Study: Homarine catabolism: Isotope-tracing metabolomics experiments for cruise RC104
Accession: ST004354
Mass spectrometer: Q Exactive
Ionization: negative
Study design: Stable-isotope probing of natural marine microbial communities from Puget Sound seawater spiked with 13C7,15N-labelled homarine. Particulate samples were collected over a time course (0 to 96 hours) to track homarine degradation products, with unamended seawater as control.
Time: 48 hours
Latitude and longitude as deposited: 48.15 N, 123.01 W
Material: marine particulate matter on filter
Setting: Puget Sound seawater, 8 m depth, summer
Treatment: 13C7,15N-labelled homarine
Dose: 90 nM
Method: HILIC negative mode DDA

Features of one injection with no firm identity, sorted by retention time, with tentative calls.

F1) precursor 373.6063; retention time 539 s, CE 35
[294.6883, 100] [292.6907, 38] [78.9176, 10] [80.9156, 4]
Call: Likely inorganic or metal-containing ion.

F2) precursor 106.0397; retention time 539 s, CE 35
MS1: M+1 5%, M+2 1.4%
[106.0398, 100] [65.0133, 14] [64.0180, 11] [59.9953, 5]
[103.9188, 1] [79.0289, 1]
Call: By mass alone: 79.0289 C4H3N2-, 64.0180 C4H2N-.

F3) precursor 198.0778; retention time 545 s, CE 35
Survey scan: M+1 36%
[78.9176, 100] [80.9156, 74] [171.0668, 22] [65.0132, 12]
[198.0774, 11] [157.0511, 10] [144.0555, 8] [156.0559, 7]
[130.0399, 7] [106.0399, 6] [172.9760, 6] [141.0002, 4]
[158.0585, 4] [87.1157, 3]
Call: By mass alone: 144.0555 C8H6N3-, 130.0399 C7H4N3-, 106.0399 C5H4N3-.

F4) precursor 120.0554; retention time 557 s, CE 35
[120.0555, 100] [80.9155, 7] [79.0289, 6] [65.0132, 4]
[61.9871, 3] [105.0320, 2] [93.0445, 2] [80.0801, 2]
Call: Losses from the precursor: HCN to 93.0445. By mass alone: 93.0445 C5H5N2-, 79.0289 C4H3N2-.

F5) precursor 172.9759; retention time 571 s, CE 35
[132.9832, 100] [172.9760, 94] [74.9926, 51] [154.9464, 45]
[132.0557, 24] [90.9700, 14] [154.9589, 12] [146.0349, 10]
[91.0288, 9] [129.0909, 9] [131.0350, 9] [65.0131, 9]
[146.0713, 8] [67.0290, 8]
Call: No confident match or formula. The spectrum may be mixed.

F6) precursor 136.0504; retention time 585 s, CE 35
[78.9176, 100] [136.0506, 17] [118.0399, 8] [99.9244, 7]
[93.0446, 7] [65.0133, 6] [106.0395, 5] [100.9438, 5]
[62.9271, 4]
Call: By mass alone: 118.0399 C6H4N3-, 106.0395 C5H4N3-, 93.0446 C5H5N2-.

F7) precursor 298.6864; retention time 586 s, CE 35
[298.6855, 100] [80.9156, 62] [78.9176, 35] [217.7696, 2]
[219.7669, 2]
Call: Likely inorganic or metal-containing ion.

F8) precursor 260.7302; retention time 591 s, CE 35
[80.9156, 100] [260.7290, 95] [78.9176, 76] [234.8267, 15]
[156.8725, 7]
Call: Likely inorganic or metal-containing ion.

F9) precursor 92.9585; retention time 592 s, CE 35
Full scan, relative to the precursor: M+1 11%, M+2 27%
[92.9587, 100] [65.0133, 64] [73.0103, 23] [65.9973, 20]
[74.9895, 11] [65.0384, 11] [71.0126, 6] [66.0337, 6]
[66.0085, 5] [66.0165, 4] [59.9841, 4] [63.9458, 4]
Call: No confident match or formula.

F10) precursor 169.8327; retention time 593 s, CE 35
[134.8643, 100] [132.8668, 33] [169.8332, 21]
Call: Likely inorganic or metal-containing ion.

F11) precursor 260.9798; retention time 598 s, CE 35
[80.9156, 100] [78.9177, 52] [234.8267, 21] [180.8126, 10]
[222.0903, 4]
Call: Likely inorganic or metal-containing ion. The spectrum may be mixed.

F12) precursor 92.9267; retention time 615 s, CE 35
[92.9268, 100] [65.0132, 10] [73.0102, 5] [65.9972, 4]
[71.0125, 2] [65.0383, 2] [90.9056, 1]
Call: Unassigned. The spectrum may be mixed.

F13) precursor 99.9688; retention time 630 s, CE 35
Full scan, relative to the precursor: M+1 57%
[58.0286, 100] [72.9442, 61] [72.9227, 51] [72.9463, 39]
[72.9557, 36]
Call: Likely inorganic or metal-containing ion.

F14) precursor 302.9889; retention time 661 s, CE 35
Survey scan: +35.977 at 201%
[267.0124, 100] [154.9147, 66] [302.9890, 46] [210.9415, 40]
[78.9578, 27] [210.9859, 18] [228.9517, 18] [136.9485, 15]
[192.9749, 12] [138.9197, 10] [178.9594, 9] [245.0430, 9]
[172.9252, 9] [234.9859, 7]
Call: Likely inorganic or metal-containing ion.

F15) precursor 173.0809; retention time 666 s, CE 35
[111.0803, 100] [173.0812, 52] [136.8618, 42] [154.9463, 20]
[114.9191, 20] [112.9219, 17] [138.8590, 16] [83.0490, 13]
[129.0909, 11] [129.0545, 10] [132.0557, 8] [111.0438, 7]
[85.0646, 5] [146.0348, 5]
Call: By mass alone: 132.0557 C7H6N3-, 129.0909 C7H13O2-, 129.0545 C6H9O3-, 111.0803 C7H11O-, 111.0438 C6H7O2-. The spectrum may be mixed.

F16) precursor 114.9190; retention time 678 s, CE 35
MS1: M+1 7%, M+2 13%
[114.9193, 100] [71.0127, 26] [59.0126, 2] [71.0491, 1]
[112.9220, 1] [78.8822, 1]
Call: Not annotated.

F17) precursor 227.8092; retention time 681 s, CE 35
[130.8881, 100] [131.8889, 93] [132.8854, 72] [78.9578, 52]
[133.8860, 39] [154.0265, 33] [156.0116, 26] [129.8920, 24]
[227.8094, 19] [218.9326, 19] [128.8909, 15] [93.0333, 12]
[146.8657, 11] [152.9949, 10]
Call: Likely inorganic or metal-containing ion.

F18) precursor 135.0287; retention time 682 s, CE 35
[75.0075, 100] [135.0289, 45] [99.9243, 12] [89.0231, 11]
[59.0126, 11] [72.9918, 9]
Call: Losses from the precursor: C2H4O2 to 75.0075. By mass alone: 89.0231 C3H5O3-, 75.0075 C2H3O3-, 72.9918 C2HO3-, 59.0126 C2H3O2-. The spectrum may be mixed.

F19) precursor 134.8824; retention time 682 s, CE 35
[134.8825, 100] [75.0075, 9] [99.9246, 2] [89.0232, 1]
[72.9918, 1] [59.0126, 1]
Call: No annotation. The spectrum may be mixed.

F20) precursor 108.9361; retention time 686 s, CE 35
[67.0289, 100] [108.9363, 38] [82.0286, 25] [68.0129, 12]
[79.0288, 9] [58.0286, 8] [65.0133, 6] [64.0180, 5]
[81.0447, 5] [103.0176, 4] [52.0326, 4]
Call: No confident match or formula.

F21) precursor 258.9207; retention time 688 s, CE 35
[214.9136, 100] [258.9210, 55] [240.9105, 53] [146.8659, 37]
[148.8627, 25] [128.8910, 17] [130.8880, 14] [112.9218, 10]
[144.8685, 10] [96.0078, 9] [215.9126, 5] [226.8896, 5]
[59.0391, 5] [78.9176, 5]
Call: Likely inorganic or metal-containing ion.

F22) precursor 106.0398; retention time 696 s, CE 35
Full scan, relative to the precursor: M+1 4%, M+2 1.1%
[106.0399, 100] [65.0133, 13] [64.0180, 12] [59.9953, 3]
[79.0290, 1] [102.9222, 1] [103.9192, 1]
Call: By mass alone: 79.0290 C4H3N2-, 64.0180 C4H2N-.

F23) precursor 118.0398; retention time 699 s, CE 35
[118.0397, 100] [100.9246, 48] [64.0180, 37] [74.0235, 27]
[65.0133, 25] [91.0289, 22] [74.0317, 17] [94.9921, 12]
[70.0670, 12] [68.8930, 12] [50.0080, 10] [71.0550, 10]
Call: Losses from the precursor: HCN to 91.0289. By mass alone: 91.0289 C5H3N2-, 64.0180 C4H2N-.

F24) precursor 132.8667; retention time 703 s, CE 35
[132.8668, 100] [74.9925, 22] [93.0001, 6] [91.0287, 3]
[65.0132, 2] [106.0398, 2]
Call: No confident match or formula. The spectrum may be mixed.

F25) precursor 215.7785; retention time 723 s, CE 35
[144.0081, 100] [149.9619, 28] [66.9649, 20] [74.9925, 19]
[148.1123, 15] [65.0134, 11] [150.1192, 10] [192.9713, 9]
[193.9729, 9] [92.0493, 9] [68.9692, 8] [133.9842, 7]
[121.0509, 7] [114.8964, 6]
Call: Unknown.

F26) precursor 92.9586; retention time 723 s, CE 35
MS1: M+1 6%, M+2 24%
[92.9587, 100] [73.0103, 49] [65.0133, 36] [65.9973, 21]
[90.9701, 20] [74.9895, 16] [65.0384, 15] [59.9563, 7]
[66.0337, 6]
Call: Not annotated.

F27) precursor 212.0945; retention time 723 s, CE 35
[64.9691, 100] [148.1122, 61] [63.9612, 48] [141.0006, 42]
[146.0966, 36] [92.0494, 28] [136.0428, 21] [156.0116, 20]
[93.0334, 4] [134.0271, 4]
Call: By mass alone: 148.1122 C10H14N-, 146.0966 C10H12N-, 92.0494 C6H6N-. The spectrum may be mixed.

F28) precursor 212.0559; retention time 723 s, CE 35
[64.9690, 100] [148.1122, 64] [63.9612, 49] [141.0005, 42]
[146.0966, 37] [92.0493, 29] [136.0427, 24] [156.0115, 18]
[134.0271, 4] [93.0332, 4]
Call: Tentative composition C9H10NO5-. This spectrum alone may not be enough to confirm it. The spectrum may be mixed.

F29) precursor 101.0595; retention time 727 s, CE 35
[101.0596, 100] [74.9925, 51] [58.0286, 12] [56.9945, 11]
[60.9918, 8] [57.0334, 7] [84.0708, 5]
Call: By mass alone: 58.0286 C2H4NO-, 57.0334 C3H5O-. The spectrum may be mixed.
